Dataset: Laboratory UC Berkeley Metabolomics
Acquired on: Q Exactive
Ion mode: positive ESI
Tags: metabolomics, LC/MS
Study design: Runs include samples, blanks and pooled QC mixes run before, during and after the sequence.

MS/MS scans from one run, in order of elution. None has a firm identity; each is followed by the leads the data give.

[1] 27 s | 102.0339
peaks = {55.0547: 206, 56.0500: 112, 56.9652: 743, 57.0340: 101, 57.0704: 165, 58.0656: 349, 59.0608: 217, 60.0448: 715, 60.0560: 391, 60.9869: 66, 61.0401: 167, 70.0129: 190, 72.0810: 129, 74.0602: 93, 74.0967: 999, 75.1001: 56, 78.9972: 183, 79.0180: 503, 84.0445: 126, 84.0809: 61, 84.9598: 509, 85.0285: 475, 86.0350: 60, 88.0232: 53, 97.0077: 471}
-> Unassigned.

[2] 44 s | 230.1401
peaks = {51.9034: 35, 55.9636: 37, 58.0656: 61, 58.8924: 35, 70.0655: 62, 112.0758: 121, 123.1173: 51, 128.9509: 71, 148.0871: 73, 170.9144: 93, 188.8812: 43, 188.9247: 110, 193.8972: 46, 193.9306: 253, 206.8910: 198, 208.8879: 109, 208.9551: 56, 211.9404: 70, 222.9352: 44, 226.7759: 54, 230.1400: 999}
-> Low-mass fragments fit 148.0871 C8H10N3+, 123.1173 C9H15+, 70.0655 C4H8N+, 58.0656 C3H8N+. Commonly read as 70.0655 (proline immonium), though other structures fit.

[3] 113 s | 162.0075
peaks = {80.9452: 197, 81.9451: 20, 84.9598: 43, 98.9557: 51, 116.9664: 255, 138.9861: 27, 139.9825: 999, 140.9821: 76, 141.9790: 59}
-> Likely inorganic or metal-containing ion.

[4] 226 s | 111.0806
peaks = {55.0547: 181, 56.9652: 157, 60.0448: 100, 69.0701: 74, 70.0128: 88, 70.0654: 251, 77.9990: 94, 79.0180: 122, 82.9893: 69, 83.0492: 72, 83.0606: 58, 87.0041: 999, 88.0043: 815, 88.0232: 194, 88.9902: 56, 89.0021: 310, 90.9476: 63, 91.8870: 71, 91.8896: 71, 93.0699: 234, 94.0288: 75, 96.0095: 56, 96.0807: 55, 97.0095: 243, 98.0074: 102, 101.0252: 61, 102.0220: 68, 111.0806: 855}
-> Precursor loses H2O to 93.0699. Low-mass fragments fit 93.0699 C7H9+, 83.0606 C4H7N2+, 70.0654 C4H8N+, 69.0701 C5H9+, 55.0547 C4H7+. Commonly read as 70.0654 (proline immonium), though other structures fit.

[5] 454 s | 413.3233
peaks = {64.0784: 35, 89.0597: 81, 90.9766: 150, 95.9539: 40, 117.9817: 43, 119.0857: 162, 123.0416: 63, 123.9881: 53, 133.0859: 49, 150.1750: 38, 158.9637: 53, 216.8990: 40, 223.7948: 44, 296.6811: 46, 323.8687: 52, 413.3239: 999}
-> Composition C22H46NaO5+; not identified further. This ion alone may not settle the call.

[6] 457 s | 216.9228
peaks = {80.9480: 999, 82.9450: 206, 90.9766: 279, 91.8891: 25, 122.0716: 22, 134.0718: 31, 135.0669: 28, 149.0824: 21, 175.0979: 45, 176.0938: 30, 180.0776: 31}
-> Likely inorganic or metal-containing ion.

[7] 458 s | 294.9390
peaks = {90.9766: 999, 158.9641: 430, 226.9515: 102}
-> Likely inorganic or metal-containing ion.
